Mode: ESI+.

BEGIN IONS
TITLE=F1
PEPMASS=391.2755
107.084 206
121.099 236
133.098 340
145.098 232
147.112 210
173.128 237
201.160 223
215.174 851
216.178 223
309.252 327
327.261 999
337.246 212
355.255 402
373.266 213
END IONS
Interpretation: Precursor loses H2O to 373.266, 2 H2O to 355.255, CH2O2 + H2O to 327.261. Formula: undetermined. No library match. It comes off at 351 s.

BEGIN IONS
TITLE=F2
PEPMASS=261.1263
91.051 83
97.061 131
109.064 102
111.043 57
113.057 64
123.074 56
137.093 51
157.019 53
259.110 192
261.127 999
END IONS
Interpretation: Tentative composition C19H17O+. A better scan would help confirm this. It comes off at 477 s.

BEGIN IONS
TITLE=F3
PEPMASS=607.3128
124.076 101 C7H10NO+
180.102 999 C10H14NO2+
181.083 60 C5H13N2O5+
181.106 52
197.079 54 C10H13O4+
301.156 224
302.162 49
303.172 568
304.174 84
315.135 164
317.151 835
318.153 168
345.149 61 C23H21O3+
482.230 92
END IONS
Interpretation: Ion C33H43N4O7+, likely [M+H]+ of C33H42N4O7; structure open. It comes off at 289 s.

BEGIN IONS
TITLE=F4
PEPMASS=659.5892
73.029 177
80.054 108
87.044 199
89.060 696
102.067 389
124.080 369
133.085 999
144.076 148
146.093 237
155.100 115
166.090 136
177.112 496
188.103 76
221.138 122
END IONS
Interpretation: Low-mass fragments fit 89.060 C4H9O2+, 87.044 C4H7O2+, 73.029 C3H5O2+. Formula: undetermined. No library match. It comes off at 325 s.

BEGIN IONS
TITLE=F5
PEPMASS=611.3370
124.075 36
164.069 26
180.100 999
181.103 123
182.079 55
182.102 12
287.136 23
303.167 367
304.171 70
305.182 25
317.147 29
484.239 90 C26H34N3O6+
485.241 27
END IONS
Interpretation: Ion C33H47N4O7+, likely [M+H]+ of C33H46N4O7; structure open. It comes off at 300 s.

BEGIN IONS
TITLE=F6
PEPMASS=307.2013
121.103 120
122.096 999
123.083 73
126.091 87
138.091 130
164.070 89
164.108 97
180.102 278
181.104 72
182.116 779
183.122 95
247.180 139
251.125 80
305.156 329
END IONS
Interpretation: Precursor loses C2H4O2 to 247.180. Low-mass fragments fit 121.103 C9H13+. Formula: undetermined. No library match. It comes off at 292 s.

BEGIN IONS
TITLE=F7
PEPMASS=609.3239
124.075 56 C7H10NO+
164.069 22
180.101 999 C10H14NO2+
181.104 122
182.079 33
287.138 25
303.168 419
304.171 80
305.178 17
317.147 40
319.164 15
347.159 15
484.241 50 C26H34N3O6+
485.245 12
END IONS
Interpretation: Ion C33H45N4O7+, likely [M+H]+ of C33H44N4O7; structure open. It comes off at 297 s.
Chance of each structure for C33H44N4O7 [M+H]+: CCC1=C(C)C(Cc2[nH]c(Cc3[nH]c(CC4NC(=O)C(C)=C4CCO)c(C)c3CCC(=O)O)c(CCC(=O)O)c2C)NC1=O, p=0.30; CC=C1C(=O)NC(Cc2[nH]c(Cc3[nH]c(=CC4NC(=O)C(C)C4CC)c(=CO)c3CCC(=O)O)c(CCC(=O)O)c2C)C1C, p=0.04; CCC1C(=O)NC(Cc2[nH]c(Cc3[nH]c(C=C4NC(=O)C(C)C4CC)c(C)c3CCC(=O)O)c(CCC(=O)O)c2C)C1=CO, p=0.04; something else, p=0.62

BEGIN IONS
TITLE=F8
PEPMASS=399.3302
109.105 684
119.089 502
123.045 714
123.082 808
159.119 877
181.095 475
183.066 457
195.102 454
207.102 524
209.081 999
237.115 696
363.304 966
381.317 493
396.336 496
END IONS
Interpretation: Tentative composition C27H43O2+. A better scan would help confirm this. It comes off at 320 s.

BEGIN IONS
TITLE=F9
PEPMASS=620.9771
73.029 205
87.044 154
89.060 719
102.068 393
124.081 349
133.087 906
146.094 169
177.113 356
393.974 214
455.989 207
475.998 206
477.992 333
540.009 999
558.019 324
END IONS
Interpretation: Likely inorganic or metal-containing ion. A better scan would help confirm this. It comes off at 323 s.

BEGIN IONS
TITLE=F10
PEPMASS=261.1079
95.086 273 C7H11+
97.063 503 C4H10NaO+
101.059 237 C5H9O2+
105.071 250 C8H9+
109.063 475
123.078 286
125.057 227 C5H10NaO2+
129.068 395
138.067 217
139.004 353
149.090 271
175.104 273
215.062 243
259.112 999
END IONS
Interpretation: Tentative composition C13H18NaO4+. A better scan would help confirm this. It comes off at 298 s.

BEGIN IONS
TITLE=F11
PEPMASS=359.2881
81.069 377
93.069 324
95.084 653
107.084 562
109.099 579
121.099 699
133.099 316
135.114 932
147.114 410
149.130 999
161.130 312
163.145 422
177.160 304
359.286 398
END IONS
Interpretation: Formula: undetermined. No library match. It comes off at 435 s.

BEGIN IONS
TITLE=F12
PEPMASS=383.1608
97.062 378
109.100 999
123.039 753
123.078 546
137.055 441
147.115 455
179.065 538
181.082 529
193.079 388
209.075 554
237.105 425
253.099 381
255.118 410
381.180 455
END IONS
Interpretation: Precursor loses C6H10O4 to 237.105. Formula: undetermined. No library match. It comes off at 445 s.

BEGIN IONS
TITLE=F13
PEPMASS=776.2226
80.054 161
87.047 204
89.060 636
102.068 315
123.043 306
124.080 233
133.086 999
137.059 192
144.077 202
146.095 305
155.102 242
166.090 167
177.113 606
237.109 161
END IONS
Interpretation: Low-mass fragments fit 89.060 C4H9O2+. Formula: undetermined. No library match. It comes off at 323 s.

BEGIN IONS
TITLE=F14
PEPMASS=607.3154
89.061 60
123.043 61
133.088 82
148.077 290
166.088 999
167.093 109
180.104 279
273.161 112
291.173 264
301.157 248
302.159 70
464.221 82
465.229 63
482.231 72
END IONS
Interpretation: Ion C33H43N4O7+, likely [M+H]+ of C33H42N4O7; structure open. Some main peaks are unassigned, so the spectrum may be mixed. It comes off at 312 s.

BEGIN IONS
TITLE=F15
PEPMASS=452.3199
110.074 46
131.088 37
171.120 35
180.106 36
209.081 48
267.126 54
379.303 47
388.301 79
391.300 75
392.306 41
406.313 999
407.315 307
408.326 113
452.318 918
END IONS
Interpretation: Precursor loses CO2 to 408.326, CH2O2 to 406.313. Candidate ion formulas, none certain: C29H42NO3+, score 0.21. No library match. It comes off at 315 s.

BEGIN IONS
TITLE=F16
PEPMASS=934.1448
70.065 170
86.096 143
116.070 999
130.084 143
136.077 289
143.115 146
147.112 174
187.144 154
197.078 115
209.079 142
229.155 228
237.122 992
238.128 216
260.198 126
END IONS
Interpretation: Low-mass fragments fit 116.070 C5H10NO2+, 86.096 C5H12N+, 70.065 C4H8N+. Formula: undetermined. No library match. It comes off at 326 s.

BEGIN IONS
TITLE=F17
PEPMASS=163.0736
77.038 285 C6H5+ (C4H6O2 lost)
91.056 54 C7H7+ (C3H4O2 lost)
95.049 234 C6H7O+ (C4H4O lost)
105.034 999 C7H5O+ (C3H6O lost)
133.100 77
139.006 61
END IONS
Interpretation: Tentative composition C10H11O2+. A better scan would help confirm this. It comes off at 299 s.
Chance of each structure for C10H10O2 [M+H]+: Allyl benzoate, C=CCOC(=O)c1ccccc1, p=0.23; Benzoylacetone, CC(=O)CC(=O)c1ccccc1, p=0.05; cyclopropyl benzoate, O=C(OC1CC1)c1ccccc1, p=0.03; something else, p=0.69

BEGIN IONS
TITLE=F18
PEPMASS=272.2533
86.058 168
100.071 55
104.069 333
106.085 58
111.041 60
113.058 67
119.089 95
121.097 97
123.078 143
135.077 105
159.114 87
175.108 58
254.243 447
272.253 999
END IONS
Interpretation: Precursor loses H2O to 254.243. Formula: undetermined. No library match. It comes off at 354 s.

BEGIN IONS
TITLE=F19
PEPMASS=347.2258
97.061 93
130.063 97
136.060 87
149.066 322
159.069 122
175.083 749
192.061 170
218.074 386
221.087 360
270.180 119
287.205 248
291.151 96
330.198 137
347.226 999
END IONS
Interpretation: Precursor loses NH3 to 330.198, C2H4O2 to 287.205. Formula: undetermined. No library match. It comes off at 346 s.

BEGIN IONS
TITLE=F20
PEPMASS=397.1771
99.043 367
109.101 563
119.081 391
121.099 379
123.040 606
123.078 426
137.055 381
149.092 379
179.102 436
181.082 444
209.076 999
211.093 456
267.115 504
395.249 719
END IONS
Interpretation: Formula: undetermined. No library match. It comes off at 473 s.

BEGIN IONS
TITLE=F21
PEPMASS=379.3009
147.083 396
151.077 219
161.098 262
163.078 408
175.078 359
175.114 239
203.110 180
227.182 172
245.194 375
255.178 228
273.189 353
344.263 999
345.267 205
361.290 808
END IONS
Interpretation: Precursor loses H2O to 361.290, H2O + NH3 to 344.263. Formula: undetermined. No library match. It comes off at 321 s.

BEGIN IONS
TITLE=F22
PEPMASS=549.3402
227.155 17
261.109 26
285.159 14
299.174 526 C18H23N2O2+
300.182 999
301.185 200
302.189 22
424.257 133 C25H34N3O3+
425.264 173 C27H37O4+
426.269 55
547.323 12
549.340 235 C32H45N4O4+ (precursor)
END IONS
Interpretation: Ion C32H45N4O4+, likely [M+H]+ of C32H44N4O4; structure open. Class: Tetrapyrroles and derivatives. A better scan would help confirm this. It comes off at 305 s.

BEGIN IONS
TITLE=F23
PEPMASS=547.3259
123.041 122
209.078 109
255.118 88 C20H15+
271.146 114
272.152 359
273.155 93
297.160 507
298.167 999
299.170 201
420.230 256
422.243 565
423.249 224
545.315 185
547.326 492 C32H43N4O4+ (precursor)
END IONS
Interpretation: Tentative composition C32H43N4O4+. Class: Tetrapyrroles and derivatives. A better scan would help confirm this. It comes off at 294 s.

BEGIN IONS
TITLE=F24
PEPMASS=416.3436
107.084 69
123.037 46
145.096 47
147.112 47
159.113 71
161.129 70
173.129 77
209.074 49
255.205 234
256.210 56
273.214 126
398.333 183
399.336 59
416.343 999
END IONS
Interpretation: Precursor loses H2O to 398.333. Formula: undetermined. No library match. It comes off at 338 s.

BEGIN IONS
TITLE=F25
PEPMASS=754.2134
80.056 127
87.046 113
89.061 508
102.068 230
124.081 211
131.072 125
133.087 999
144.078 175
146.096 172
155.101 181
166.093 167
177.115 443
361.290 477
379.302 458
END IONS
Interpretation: Low-mass fragments fit 89.061 C4H9O2+. Formula: undetermined. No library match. It comes off at 321 s.

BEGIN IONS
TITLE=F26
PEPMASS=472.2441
123.042 203
180.103 193 C10H14NO2+
209.076 134 C6H13N2O6+
267.119 135
269.129 254 C16H17N2O2+
287.139 899 C16H19N2O3+
288.142 214
329.150 182
330.134 259 C18H20NO5+
345.146 999
347.159 841 C18H23N2O5+
348.164 243
412.221 328 C23H30N3O4+ (C2H4O2 lost)
472.243 608 C25H34N3O6+ (precursor)
END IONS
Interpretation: Ion C25H34N3O6+, likely [M+H]+ of C25H33N3O6; structure open. Class: Tetrapyrroles and derivatives. A better scan would help confirm this. It comes off at 292 s.

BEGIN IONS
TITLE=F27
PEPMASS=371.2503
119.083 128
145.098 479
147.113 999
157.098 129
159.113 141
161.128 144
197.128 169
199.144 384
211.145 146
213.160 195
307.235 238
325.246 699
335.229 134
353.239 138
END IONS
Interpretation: Precursor loses H2O to 353.239, 2 H2O to 335.229, CH2O2 to 325.246, CH2O2 + H2O to 307.235. Candidate ion formulas, none certain: C19H35N2O5+, score 0.42. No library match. It comes off at 370 s.

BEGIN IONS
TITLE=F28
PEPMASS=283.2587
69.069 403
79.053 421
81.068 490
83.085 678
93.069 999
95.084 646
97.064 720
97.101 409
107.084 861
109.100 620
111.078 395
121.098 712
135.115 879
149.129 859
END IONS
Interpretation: Low-mass fragments fit 83.085 C6H11+, 69.069 C5H9+. Formula: undetermined. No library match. It comes off at 454 s.

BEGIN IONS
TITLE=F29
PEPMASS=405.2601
107.086 216 C8H11+
119.084 236 C9H11+
145.099 908 C11H13+
159.115 323 C12H15+
197.133 454 C15H17+
199.145 293
223.147 192
243.136 379 C16H19O2+
307.239 198 C23H31+ (CH6O5 lost)
323.233 999 C23H31O+ (CH6O4 lost)
324.238 262
333.218 191 C24H29O+ (H8O4 lost)
351.232 435 C24H31O2+ (3 H2O lost)
369.240 411 C24H33O3+ (2 H2O lost)
END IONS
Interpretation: Ion C24H37O5+, likely [M+H]+ of C24H36O5; structure open. Class: Steroids and steroid derivatives. A better scan would help confirm this. It comes off at 298 s.
Chance of each structure for C24H36O5 [M+H]+: 7beta-hydroxy-3,12-dioxo-5beta-cholan-24-oate, CC(CCC(=O)O)C1CCC2C3C(O)CC4CC(=O)CCC4(C)C3CC(=O)C12C, p=0.23; CC(CCC(=O)O)C1CCC2C3CC(=O)C4CC(=O)CCC4(C)C3CC(O)C12C, p=0.03; something else, p=0.74

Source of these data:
Source: Homo sapiens
Instrument: maXis
This injection: method: C18 RP-UHPLC, positive ESI, Bruker maXis Impact HD; extract: 90% ethanol, resuspended in 50% methanol; material: feces (swab extract)
Project: feeding study
Tags: human, fecal, swab wash test
